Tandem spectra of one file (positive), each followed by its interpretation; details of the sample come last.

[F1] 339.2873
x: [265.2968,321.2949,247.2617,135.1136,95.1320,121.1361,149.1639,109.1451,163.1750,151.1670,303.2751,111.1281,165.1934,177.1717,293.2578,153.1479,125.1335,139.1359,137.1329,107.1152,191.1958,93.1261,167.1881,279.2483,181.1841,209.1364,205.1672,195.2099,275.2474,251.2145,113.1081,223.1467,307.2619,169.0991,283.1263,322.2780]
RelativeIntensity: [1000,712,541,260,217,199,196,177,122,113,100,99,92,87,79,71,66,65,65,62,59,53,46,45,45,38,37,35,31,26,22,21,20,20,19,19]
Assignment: Composition C21H39O3+; not identified further. This scan alone may not settle the call. RT 196 s.

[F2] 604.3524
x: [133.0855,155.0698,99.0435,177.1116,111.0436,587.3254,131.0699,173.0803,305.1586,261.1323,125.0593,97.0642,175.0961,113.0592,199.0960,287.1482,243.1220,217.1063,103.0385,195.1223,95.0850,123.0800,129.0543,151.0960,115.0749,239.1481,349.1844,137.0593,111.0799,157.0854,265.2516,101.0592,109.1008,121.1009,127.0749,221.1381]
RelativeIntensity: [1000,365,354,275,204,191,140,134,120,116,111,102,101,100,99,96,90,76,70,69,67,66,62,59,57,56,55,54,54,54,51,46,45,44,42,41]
label: ["C6H13O3+","C8H11O3+","C5H7O2+","C8H17O4+","C6H7O2+","C26H51O14+ (NH3 lost)","C6H11O3+","C8H13O4+","C14H25O7+","C12H21O6+","C7H9O2+","C6H9O+","C8H15O4+","C6H9O2+","C10H15O4+","C14H23O6+","C12H19O5+","C10H17O5+","C4H7O3+","C8H19O5+","C7H11+","C8H11O+","C6H9O3+","C6H15O4+","C6H11O2+","C10H23O6+",null,"C8H9O2+","C7H11O+","C8H13O3+","C18H33O+","C5H9O2+","C8H13+","C9H13+","C7H11O2+","C10H21O5+"]
Assignment: Ion C26H54NO14+, likely [M+NH4]+ of C26H50O14; structure open. RT 197 s.

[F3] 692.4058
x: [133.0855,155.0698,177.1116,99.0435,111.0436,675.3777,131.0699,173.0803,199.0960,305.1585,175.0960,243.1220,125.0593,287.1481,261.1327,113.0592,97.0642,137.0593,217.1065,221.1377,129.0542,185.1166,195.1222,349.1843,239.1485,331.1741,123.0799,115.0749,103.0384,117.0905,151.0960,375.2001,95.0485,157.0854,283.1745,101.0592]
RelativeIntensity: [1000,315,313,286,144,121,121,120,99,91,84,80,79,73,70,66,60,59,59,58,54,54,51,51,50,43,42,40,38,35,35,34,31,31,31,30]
label: ["C6H13O3+","C8H11O3+","C8H17O4+","C5H7O2+","C6H7O2+","C30H59O16+ (NH3 lost)","C6H11O3+","C8H13O4+","C10H15O4+","C14H25O7+","C8H15O4+","C12H19O5+","C7H9O2+","C14H23O6+","C12H21O6+","C6H9O2+","C6H9O+","C8H9O2+","C10H17O5+","C10H21O5+","C6H9O3+","C10H17O3+","C8H19O5+","C16H29O8+","C10H23O6+","C16H27O7+","C8H11O+",null,null,null,null,null,null,null,null,null]
Assignment: Tentative composition C30H62NO16+. RT 198 s.

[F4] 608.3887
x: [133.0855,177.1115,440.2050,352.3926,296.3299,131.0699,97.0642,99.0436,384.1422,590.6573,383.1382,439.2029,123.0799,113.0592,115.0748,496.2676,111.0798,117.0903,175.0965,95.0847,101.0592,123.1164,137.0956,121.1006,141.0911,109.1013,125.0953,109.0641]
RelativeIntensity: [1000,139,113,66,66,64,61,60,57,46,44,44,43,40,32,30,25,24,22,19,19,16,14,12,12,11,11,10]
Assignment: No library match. Formula candidates: C30H59NO9P+, score 0.41. Small ions: 131.0699 C6H11O3+. RT 199 s.

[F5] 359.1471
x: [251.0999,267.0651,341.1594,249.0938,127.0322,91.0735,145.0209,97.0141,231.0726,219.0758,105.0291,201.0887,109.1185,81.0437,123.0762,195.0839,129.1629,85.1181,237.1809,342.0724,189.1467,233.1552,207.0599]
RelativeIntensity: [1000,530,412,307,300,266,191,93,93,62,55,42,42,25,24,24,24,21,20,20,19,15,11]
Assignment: Tentative composition C20H23O6+. This scan alone may not settle the call. Some main peaks are unassigned, so the spectrum may be mixed. RT 202 s.

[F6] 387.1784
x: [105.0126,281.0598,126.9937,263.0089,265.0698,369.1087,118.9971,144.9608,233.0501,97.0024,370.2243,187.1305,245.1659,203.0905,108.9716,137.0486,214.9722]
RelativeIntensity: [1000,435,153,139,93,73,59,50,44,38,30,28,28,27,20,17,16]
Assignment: Tentative composition C22H27O6+. This scan alone may not settle the call. Some main peaks are unassigned, so the spectrum may be mixed. RT 202 s.

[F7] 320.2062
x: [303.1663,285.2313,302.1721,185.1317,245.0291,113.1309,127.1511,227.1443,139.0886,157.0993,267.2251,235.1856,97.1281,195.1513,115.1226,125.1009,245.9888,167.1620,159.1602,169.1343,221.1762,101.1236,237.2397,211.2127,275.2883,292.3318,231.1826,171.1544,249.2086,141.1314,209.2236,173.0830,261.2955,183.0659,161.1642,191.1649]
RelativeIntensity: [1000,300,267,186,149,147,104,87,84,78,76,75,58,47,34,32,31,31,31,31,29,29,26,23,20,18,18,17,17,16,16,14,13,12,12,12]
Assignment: Tentative composition C15H30NO6+. This scan alone may not settle the call. RT 202 s.

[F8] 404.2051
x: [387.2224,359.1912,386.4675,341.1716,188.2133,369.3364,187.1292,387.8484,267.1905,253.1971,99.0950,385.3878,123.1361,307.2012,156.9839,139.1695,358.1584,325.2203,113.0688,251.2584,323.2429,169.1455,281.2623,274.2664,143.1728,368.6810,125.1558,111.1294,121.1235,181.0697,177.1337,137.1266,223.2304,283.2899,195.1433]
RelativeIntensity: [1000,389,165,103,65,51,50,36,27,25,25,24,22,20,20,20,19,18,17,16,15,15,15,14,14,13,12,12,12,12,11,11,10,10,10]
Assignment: Tentative composition C22H30NO6+. This scan alone may not settle the call. Some main peaks are unassigned, so the spectrum may be mixed. RT 203 s.

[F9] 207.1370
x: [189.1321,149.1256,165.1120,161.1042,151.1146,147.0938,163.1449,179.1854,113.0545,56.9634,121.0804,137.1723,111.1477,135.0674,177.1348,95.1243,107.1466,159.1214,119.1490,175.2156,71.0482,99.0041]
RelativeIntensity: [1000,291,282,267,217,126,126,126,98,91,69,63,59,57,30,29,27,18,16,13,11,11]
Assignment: Composition C13H19O2+; not identified further. This scan alone may not settle the call. Some main peaks are unassigned, so the spectrum may be mixed. RT 209 s.

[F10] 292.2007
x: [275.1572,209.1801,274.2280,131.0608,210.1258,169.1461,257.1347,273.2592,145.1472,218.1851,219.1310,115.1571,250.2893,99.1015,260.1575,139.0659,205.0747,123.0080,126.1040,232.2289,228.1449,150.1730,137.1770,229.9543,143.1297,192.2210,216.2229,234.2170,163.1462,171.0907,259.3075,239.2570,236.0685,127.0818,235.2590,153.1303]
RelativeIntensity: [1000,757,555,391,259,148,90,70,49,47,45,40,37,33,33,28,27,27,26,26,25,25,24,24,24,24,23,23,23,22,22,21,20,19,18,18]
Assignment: Composition C16H26N3O2+; not identified further. This scan alone may not settle the call. RT 210 s.

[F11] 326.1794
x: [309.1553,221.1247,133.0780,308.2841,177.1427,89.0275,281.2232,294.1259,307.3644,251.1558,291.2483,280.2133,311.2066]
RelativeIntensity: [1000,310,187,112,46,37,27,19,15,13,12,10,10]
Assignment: Composition C13H28NO8+; not identified further. This scan alone may not settle the call. RT 211 s.

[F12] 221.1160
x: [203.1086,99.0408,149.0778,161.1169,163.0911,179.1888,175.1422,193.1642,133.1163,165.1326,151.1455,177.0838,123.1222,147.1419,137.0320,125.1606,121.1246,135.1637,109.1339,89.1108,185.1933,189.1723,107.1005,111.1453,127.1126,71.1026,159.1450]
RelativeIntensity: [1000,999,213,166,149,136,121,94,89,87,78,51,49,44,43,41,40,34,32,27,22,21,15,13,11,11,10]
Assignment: Tentative composition C13H17O3+. Some main peaks are unassigned, so the spectrum may be mixed. RT 213 s.

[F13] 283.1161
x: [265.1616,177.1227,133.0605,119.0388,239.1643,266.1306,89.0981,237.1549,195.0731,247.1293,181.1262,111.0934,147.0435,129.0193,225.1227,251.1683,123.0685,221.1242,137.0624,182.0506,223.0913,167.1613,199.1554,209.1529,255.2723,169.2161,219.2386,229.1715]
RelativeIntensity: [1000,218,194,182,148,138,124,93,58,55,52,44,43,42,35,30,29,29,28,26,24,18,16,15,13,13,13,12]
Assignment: Composition C14H19O6+; not identified further. This scan alone may not settle the call. Some main peaks are unassigned, so the spectrum may be mixed. RT 214 s.

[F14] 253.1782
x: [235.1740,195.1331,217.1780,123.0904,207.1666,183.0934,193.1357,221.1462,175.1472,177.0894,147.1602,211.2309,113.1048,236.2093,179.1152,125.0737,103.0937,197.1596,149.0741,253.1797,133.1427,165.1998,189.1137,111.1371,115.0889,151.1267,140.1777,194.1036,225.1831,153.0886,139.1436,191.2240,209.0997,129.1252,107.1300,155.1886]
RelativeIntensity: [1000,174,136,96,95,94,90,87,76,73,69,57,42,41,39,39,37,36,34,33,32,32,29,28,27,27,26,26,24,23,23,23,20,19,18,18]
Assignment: Composition C15H25O3+; not identified further. This scan alone may not settle the call. Some main peaks are unassigned, so the spectrum may be mixed. RT 214 s.

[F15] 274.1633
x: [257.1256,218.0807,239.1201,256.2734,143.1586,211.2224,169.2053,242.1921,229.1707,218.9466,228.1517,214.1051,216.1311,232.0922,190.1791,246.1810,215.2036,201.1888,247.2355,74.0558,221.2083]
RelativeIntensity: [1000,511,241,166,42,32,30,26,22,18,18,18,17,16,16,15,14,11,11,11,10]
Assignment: Tentative composition C13H24NO5+. This scan alone may not settle the call. RT 215 s.

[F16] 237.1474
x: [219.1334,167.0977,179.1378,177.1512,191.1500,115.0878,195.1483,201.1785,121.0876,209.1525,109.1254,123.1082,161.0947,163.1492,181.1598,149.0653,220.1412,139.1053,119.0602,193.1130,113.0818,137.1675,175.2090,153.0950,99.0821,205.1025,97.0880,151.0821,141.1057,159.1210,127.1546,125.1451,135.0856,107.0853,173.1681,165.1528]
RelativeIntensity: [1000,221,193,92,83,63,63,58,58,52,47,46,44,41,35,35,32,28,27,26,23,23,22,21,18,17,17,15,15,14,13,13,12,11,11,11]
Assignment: Tentative composition C14H21O3+. RT 215 s.

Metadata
Species: Homo sapiens
Instrument: LTQ Orbitrap Velos
Method: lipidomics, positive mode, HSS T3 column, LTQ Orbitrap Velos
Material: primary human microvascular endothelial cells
Treatment: icMERS-CoV infection
Time: 12 h
Extract: MPLEx chloroform phase (lipids)
Study: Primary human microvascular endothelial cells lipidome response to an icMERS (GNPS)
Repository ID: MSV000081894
